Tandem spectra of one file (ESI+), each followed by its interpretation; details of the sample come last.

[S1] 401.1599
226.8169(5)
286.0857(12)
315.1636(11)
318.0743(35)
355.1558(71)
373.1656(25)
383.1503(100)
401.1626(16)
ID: Neutral losses: H2O to 383.1503, CO to 373.1656, CH2O2 to 355.1558. Ranked ion formulas (unconfirmed): C23H21N4O3+, score 0.42. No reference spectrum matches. Elutes at 348 s.

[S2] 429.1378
138.0811(1)
159.0443(6) <C10H7O2+>
175.0382(2)
189.0542(5) <C11H9O3+>
190.0628(6) <C11H10O3+•>
191.0545(3) <C7H11O6+>
191.0703(21) <C11H11O3+>
203.0522(2) <C6H12NaO6+>
217.0463(12)
221.0807(6) <C12H13O4+>
226.2134(2)
249.0735(3) <C11H14NaO5+>
254.0492(2)
267.0849(2) <C11H16NaO6+>
337.1074(2)
365.1010(4)
397.1275(5)
422.9293(2)
429.1365(100) <C17H26NaO11+ precursor>
ID: Ion formula probably C17H26NaO11+. Estimated probability 0.66. Elutes at 326 s.
Ranked candidates for C17H26O11 [M+Na]+: 0.38 Ipolamiide, COC(=O)C1=COC(OC2OC(CO)C(O)C(O)C2O)C2C(C)(O)CCC12O; 0.03 Shanzhiside methyl ester, COC(=O)C1=COC(OC2OC(CO)C(O)C(O)C2O)C2C1C(O)CC2(C)O; 0.59 other

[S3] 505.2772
79.0546(1) <C6H7+>
81.0342(1) <C5H5O+>
85.0288(1) <C4H5O2+>
95.0499(1) <C6H7O+>
107.0859(1) <C8H11+>
119.0860(2) <C9H11+>
135.1169(2) <C10H15+>
221.1147(12) <C11H18NaO3+>
251.1248(10)
255.1573(1) <C12H24NaO4+>
277.1413(8) <C14H22NaO4+>
307.1509(11)
307.1836(1)
442.7393(1)
505.2770(100) <C26H42NaO8+ precursor>
ID: Likely formula C26H42O8 ([M+Na]+, ion C26H42NaO8+). Estimated probability 0.85. Elutes at 310 s.

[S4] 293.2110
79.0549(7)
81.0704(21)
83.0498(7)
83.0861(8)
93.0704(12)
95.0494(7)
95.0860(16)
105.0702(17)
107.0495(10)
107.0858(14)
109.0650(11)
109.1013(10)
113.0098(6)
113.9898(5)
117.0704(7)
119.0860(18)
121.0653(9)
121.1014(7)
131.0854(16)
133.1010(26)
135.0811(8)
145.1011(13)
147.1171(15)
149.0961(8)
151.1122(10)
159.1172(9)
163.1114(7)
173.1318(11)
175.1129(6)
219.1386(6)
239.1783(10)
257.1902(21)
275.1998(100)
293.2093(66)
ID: Neutral losses: 2 H2O to 257.1902. Fragments with one fitting formula: 159.1172 C12H15+, 151.1122 C10H15O+, 149.0961 C10H13O+, 147.1171 C11H15+, 145.1011 C11H13+, 135.0811 C9H11O+, 133.1010 C10H13+, 131.0854 C10H11+, 121.1014 C9H13+, 121.0653 C8H9O+, 119.0860 C9H11+, 117.0704 C9H9+, 109.1013 C8H13+, 109.0650 C7H9O+, 107.0858 C8H11+, 107.0495 C7H7O+, 105.0702 C8H9+, 95.0860 C7H11+, 95.0494 C6H7O+, 93.0704 C7H9+, 83.0861 C6H11+, 83.0498 C5H7O+, 81.0704 C6H9+, 79.0549 C6H7+. No formula scored well. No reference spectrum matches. Elutes at 337 s.

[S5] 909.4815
81.0339(4) <C5H5O+>
81.0704(8) <C6H9+>
83.0858(3) <C6H11+>
85.0290(12) <C4H5O2+>
91.0396(6) <C3H7O3+>
91.0547(5) <C7H7+>
93.0702(4) <C7H9+>
95.0859(5) <C7H11+>
97.0287(14) <C5H5O2+>
105.0705(4) <C8H9+>
109.1010(4) <C8H13+>
117.0035(3)
121.1018(4) <C9H13+>
127.0393(9) <C6H7O3+>
131.0864(3) <C10H11+>
133.1013(3) <C10H13+>
185.0417(3) <C6H10NaO5+>
197.9564(3)
209.9315(3)
405.1385(8)
469.2021(10) <C30H29O5+>
519.2915(16)
631.2558(14)
681.3443(33)
747.4305(5) <C39H64NaO12+>
808.4545(4)
809.3464(4)
845.8698(4)
893.4525(4) <C44H70NaO17+ (loss of CH4)>
909.4824(100) <C45H74NaO17+ precursor>
ID: Ion formula probably C45H74NaO17+. Estimated probability 0.56. Elutes at 347 s.

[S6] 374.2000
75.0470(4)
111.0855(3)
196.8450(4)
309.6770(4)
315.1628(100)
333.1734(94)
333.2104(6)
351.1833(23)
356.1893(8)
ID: Ranked ion formulas (unconfirmed): C18H32NO5S+, score 0.25. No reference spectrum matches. Elutes at 349 s.

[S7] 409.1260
100.9151(3)
109.1011(4) <C8H13+>
121.1014(5) <C9H13+>
133.1010(5) <C10H13+>
175.0735(9) <C9H12NaO2+>
189.1634(7)
196.1747(4)
197.0205(25) <C10H6NaO3+>
198.0274(4)
202.0606(21) <C10H11NaO3+•>
203.0678(98) <C10H12NaO3+>
229.0470(100) <C11H10NaO4+>
349.1049(4) <C19H18NaO5+ (loss of C2H4O2)>
353.1340(8)
381.1302(8) <C20H22NaO6+ (loss of CO)>
409.1265(25) <C21H22NaO7+ precursor>
ID: Likely formula C21H22O7 ([M+Na]+, ion C21H22NaO7+). Estimated probability 0.85. Elutes at 318 s.

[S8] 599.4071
81.0704(9) <C6H9+>
92.0013(6)
93.0704(11) <C7H9+>
105.0704(8) <C8H9+>
107.0860(10) <C8H11+>
119.0857(19) <C9H11+>
121.1014(13) <C9H13+>
133.1012(11) <C10H13+>
135.0811(9) <C9H11O+>
135.1169(8) <C10H15+>
136.8810(6)
137.0959(13) <C9H13O+>
145.1014(12) <C11H13+>
147.0804(20) <C10H11O+>
151.0760(11) <C9H11O2+>
157.1015(15) <C12H13+>
159.1167(10) <C12H15+>
161.0961(6) <C11H13O+>
161.1329(6) <C12H17+>
163.1115(10) <C11H15O+>
165.0909(77) <C10H13O2+>
171.1170(8) <C13H15+>
183.1166(11) <C14H15+>
193.8916(5)
195.1169(7) <C15H15+>
203.1430(27) <C14H19O+>
215.0823(6)
221.1533(100) <C14H21O2+>
247.1693(20) <C16H23O2+>
287.2020(11) <C19H27O2+>
427.2864(11) <C27H39O4+>
507.3480(7) <C33H47O4+ (loss of C7H8)>
599.4104(42) <C40H55O4+ precursor>
ID: Ion formula probably C40H55O4+. Estimated probability 0.81. Elutes at 319 s.

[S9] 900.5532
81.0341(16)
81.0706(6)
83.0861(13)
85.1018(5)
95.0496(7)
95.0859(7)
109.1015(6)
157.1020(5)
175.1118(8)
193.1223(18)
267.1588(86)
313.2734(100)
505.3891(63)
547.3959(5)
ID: Fragments with one fitting formula: 157.1020 C12H13+, 109.1015 C8H13+, 95.0859 C7H11+, 95.0496 C6H7O+, 85.1018 C6H13+, 83.0861 C6H11+, 81.0706 C6H9+, 81.0341 C5H5O+. No formula scored well. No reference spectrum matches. Elutes at 366 s.

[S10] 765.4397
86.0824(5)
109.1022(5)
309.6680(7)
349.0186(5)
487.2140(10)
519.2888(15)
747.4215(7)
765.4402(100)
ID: Ion formula probably C39H66NaO13+. A better scan would help confirm this. Elutes at 362 s.

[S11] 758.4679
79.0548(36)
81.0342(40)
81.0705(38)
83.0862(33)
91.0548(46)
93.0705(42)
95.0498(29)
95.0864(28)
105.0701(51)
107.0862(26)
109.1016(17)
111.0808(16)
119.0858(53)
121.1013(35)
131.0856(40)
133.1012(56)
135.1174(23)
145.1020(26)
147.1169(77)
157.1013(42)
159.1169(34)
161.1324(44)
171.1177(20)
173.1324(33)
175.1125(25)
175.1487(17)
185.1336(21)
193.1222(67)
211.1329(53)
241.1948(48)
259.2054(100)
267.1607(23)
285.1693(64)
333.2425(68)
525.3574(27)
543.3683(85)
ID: Ranked ion formulas (unconfirmed): C39H68NO13+, score 0.81. If C39H68NO13+: assigned ions: 333.2425 C21H33O3+, 285.1693 C15H25O5+, 259.2054 C18H27O+, 241.1948 C18H25+, 211.1329 C12H19O3+, 193.1222 C12H17O2+, 185.1336 C14H17+, 175.1487 C13H19+, 175.1125 C12H15O+, 173.1324 C13H17+, 171.1177 C13H15+, 161.1324 C12H17+, 159.1169 C12H15+, 157.1013 C12H13+, 147.1169 C11H15+, 145.1020 C11H13+, 135.1174 C10H15+, 133.1012 C10H13+, 131.0856 C10H11+, 121.1013 C9H13+, 119.0858 C9H11+, 111.0808 C7H11O+, 109.1016 C8H13+, 107.0862 C8H11+, 105.0701 C8H9+, 95.0864 C7H11+, 95.0498 C6H7O+, 93.0705 C7H9+, 91.0548 C7H7+, 83.0862 C6H11+, 81.0705 C6H9+, 81.0342 C5H5O+, 79.0548 C6H7+. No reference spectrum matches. Elutes at 319 s.

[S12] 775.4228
79.0553(6) <C6H7+>
169.8088(4)
202.0758(5)
423.1544(5)
465.2091(24) <C22H34NaO9+>
551.2819(10) <C27H44NaO10+>
552.7632(6)
775.4234(100) <C40H64NaO13+ precursor>
ID: Ion formula probably C40H64NaO13+. A better scan would help confirm this. Estimated probability 0.77. Elutes at 340 s.

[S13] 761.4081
133.1019(7) <C10H13+>
326.8721(6)
469.2041(12) <C21H34NaO10+>
533.2742(14)
631.1324(9)
761.4074(100) <C39H62NaO13+ precursor>
ID: Ion formula probably C39H62NaO13+. Estimated probability 0.50. Elutes at 326 s.

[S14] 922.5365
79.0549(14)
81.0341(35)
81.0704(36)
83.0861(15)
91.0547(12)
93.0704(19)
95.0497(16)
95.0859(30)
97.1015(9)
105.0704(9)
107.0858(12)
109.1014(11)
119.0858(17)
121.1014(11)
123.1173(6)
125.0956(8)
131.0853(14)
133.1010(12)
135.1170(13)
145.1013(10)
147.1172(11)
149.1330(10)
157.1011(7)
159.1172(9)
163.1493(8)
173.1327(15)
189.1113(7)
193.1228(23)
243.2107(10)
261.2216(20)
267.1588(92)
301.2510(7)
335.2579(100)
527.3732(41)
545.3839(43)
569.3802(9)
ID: Fragments with one fitting formula: 173.1327 C13H17+, 159.1172 C12H15+, 157.1011 C12H13+, 149.1330 C11H17+, 147.1172 C11H15+, 145.1013 C11H13+, 135.1170 C10H15+, 133.1010 C10H13+, 131.0853 C10H11+, 123.1173 C9H15+, 121.1014 C9H13+, 119.0858 C9H11+, 109.1014 C8H13+, 107.0858 C8H11+, 105.0704 C8H9+, 97.1015 C7H13+, 95.0859 C7H11+, 95.0497 C6H7O+, 93.0704 C7H9+, 91.0547 C7H7+, 83.0861 C6H11+, 81.0704 C6H9+, 81.0341 C5H5O+, 79.0549 C6H7+. No formula scored well. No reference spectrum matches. Elutes at 322 s.

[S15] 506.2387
119.0862(5) <C9H11+>
159.0440(15) <C10H7O2+>
179.8255(4)
189.0550(23) <C11H9O3+>
190.0630(6)
191.0703(100) <C11H11O3+>
210.9386(4)
221.0812(9) <C12H13O4+>
320.1361(4)
343.1173(5) <C19H19O6+>
365.1038(20)
397.1281(95)
425.8599(4)
428.4212(5)
429.1527(8)
444.0858(4)
ID: Likely formula C26H32O9 ([M+NH4]+, ion C26H36NO9+). Estimated probability 0.72. Elutes at 322 s.

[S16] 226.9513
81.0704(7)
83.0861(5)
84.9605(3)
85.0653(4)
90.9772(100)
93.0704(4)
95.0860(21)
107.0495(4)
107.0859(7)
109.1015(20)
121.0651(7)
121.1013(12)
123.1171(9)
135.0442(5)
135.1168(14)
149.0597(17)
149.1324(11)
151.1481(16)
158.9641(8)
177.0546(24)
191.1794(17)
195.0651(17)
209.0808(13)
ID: Reads as salt cluster ion (C3H3O6Na4+). Estimated probability 0.94. Elutes at 328 s.

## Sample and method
Organism or sample type: Stachytarpheta cayennensis
Instrument: Q Exactive
Latitude and longitude as deposited: 21.62 N, 158.02 W
Material: plant
Method: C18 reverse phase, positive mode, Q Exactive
Extract: methanol-water (4:1)
Study: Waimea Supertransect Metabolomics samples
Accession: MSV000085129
